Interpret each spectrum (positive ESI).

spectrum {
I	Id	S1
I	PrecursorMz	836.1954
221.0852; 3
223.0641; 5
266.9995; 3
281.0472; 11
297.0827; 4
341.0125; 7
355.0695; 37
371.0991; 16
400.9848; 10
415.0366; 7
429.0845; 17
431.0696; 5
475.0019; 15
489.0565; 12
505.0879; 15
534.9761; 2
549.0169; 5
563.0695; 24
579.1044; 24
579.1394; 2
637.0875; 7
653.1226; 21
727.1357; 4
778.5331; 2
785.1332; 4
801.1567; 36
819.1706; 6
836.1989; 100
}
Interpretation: Mass differences fit NH3 to 819.1706, H2O + NH3 to 801.1567. Eluted at 5.5 min.

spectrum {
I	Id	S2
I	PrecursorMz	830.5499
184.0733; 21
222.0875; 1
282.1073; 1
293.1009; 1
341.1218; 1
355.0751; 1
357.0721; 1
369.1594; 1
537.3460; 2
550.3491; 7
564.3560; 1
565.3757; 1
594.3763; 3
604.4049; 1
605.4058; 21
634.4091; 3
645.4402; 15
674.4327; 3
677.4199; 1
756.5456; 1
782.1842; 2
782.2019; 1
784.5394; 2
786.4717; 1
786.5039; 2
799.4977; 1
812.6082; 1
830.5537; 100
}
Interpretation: Ion formula probably C44H81NO11P+. (p = 0.52). Eluted at 5.6 min.
Assigned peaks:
  m/z 184.0733 C5H15NO4P+
  m/z 222.0875 C8H17NO4P+
  m/z 341.1218 C16H21O8+
  m/z 369.1594 C22H26O3P+
  m/z 537.3460 C30H49O8+
  m/z 550.3491 C27H53NO8P+
  m/z 565.3757 C32H53O8+
  m/z 594.3763 C29H57NO9P+
  m/z 634.4091 C32H61NO9P+
  m/z 786.5039 C42H75O11P+•
  m/z 830.5537 C44H81NO11P+ (precursor)

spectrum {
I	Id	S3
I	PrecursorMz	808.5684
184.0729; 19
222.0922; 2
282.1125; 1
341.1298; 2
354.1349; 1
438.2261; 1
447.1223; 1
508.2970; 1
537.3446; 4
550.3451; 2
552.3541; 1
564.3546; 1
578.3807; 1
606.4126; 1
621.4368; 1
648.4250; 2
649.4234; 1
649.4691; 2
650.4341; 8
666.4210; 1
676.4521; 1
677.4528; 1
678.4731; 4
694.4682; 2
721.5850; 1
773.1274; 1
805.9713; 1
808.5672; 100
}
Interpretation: Ion formula probably C42H83NO11P+. (p = 0.59). Eluted at 5.6 min.
Assigned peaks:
  m/z 184.0729 C5H15NO4P+
  m/z 222.0922 C15H12NO+
  m/z 282.1125 C17H16NO3+
  m/z 341.1298 C20H22O3P+
  m/z 564.3546 C24H55NO11P+
  m/z 578.3807 C29H57NO8P+
  m/z 606.4126 C31H61NO8P+
  m/z 648.4250 C33H63NO9P+
  m/z 676.4521 C35H67NO9P+
  m/z 678.4731 C35H69NO9P+
  m/z 694.4682 C35H69NO10P+
  m/z 808.5672 C42H83NO11P+ (precursor)
Ranked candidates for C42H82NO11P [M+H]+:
  CCCCCCCCCCCCCCCC(=O)OCC(COP(=O)([O-])OCC[N+](C)(C)C)OC(=O)CCCCCCCC1OOC(CCCCCCCC)O1 0.33
  CCCCCCCCCCCCCCCC(=O)OCC(COP(=O)(O)OCCN(C)CC)OC(=O)CCCCCCCC1OOC(CCCCCCCC)O1 0.03
  not listed 0.64

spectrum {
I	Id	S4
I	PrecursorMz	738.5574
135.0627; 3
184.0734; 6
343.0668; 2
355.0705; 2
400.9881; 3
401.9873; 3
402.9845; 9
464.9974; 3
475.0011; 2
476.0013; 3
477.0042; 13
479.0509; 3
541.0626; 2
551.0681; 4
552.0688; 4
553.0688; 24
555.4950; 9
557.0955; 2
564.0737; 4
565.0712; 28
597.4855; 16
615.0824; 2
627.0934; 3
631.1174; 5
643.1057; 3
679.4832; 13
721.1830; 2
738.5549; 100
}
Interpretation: Ion formula probably C40H79N2NaO6P+. What was isolated is the M+1 isotope of that ion. Eluted at 5.7 min.

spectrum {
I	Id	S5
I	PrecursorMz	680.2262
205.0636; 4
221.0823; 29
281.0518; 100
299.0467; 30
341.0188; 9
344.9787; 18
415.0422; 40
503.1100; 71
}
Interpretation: Reads as siloxane background ion. (p = 0.95). Eluted at 6.4 min.

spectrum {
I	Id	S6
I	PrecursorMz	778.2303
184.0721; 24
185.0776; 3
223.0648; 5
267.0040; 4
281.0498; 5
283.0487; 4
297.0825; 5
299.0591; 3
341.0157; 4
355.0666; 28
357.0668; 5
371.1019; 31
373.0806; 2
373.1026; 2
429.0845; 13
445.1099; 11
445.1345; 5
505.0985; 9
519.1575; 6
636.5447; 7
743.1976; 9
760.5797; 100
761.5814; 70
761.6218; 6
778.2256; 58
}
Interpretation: Reads as siloxane background ion. This scan alone may not settle the call. (p = 0.93). Eluted at 6.7 min.

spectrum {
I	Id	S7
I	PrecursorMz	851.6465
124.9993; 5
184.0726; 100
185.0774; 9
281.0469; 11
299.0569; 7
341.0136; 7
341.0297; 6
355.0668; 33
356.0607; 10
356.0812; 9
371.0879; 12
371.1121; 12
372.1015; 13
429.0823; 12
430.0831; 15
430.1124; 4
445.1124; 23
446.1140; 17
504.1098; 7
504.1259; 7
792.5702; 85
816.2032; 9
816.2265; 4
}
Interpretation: Probably PS 39:0, C45H88NO10P, as [M+NH4]+. (p = 0.73). Eluted at 7.7 min.
Assigned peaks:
  m/z 184.0726 C5H15NO4P+
  m/z 792.5702 C42H83NO10P+

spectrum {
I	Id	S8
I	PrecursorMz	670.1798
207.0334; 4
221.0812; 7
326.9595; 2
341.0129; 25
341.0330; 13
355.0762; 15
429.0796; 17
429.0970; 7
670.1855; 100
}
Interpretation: Reads as siloxane background ion. (p = 0.95). Eluted at 7.9 min.

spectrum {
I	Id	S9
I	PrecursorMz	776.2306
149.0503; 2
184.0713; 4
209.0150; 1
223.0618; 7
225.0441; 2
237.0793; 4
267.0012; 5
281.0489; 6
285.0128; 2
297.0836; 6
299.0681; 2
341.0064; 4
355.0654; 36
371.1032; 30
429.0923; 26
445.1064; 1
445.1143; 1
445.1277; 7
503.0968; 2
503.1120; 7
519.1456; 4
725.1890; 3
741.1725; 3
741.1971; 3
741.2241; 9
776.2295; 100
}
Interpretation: Reads as siloxane background ion. (p = 0.95). Eluted at 8.0 min.

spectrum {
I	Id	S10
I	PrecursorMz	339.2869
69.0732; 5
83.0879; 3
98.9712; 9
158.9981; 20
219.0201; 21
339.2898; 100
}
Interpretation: Ion formula C21H39O3+; adduct and structure open. May be an in-source fragment. Eluted at 8.0 min.

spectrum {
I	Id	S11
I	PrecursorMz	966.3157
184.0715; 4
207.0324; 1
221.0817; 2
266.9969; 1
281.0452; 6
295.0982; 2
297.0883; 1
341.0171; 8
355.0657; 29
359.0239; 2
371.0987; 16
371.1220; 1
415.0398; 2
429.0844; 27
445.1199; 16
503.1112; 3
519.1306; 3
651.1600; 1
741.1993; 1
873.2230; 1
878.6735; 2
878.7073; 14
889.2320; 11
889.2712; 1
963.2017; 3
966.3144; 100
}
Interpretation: Reads as siloxane background ion. This scan alone may not settle the call. (p = 0.93). Eluted at 8.2 min.

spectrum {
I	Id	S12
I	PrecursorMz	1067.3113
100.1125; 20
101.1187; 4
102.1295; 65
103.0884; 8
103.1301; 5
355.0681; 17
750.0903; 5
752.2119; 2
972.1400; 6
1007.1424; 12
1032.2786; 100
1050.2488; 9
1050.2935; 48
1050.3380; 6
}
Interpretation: Mass differences fit H2O + NH3 to 1032.2786. By mass alone: 100.1125 C6H14N+. Eluted at 8.3 min.

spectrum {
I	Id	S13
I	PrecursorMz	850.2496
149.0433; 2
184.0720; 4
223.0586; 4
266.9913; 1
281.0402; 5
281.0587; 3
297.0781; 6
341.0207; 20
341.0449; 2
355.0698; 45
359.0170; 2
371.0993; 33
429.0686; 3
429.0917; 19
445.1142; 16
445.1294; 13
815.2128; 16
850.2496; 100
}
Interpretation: Reads as siloxane background ion. (p = 0.95). Eluted at 9.0 min.

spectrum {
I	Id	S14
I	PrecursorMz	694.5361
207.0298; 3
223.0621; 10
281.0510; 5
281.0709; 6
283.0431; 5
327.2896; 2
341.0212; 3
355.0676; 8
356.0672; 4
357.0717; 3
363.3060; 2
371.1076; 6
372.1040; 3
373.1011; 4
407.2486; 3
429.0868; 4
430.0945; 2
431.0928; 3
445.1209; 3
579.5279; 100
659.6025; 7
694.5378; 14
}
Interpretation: Ion formula probably C37H77NO8P+. Eluted at 9.0 min.

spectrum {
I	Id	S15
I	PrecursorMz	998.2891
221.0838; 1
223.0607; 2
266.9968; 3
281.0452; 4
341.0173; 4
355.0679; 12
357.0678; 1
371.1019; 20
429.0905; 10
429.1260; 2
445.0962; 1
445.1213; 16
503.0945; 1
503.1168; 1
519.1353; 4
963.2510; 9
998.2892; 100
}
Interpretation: Reads as siloxane background ion. (p = 0.95). Eluted at 9.0 min.

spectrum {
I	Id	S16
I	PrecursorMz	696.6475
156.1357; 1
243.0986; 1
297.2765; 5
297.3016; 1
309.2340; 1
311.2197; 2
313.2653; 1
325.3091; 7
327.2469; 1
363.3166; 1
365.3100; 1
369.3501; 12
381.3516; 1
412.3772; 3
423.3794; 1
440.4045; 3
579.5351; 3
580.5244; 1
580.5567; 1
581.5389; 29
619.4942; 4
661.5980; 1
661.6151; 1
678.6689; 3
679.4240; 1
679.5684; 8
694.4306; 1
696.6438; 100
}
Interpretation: Formula candidates: C43H86NO5+, score 0.53. Assuming C43H86NO5+: fragments: 661.6151 C43H81O4+, 579.5351 C37H71O4+, 412.3772 C25H50NO3+, 381.3516 C28H45+, 369.3501 C27H45+, 325.3091 C21H41O2+, 311.2197 C18H31O4+. Eluted at 9.3 min.

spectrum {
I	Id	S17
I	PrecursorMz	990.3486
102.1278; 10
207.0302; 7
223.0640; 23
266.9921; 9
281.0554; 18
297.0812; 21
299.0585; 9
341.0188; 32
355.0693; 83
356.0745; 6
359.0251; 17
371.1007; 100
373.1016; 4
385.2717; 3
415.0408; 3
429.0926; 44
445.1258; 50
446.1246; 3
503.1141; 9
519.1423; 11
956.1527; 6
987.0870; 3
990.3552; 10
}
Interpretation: Reads as siloxane background ion. (p = 0.95). Eluted at 9.5 min.

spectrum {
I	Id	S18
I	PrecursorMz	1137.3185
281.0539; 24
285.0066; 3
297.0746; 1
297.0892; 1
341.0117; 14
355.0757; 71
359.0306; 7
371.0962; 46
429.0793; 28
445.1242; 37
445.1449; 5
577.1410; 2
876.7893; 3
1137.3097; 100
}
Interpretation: Reads as siloxane background ion. (p = 0.95). Eluted at 10.7 min.

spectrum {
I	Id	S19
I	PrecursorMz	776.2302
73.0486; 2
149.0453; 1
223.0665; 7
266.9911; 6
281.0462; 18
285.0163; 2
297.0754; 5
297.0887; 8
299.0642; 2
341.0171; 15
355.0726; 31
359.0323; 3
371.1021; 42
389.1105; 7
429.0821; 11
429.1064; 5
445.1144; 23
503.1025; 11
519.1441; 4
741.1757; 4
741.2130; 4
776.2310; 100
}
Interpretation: Reads as siloxane background ion. (p = 0.95). Eluted at 11.3 min.

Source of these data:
Run type: pooled QC
Title: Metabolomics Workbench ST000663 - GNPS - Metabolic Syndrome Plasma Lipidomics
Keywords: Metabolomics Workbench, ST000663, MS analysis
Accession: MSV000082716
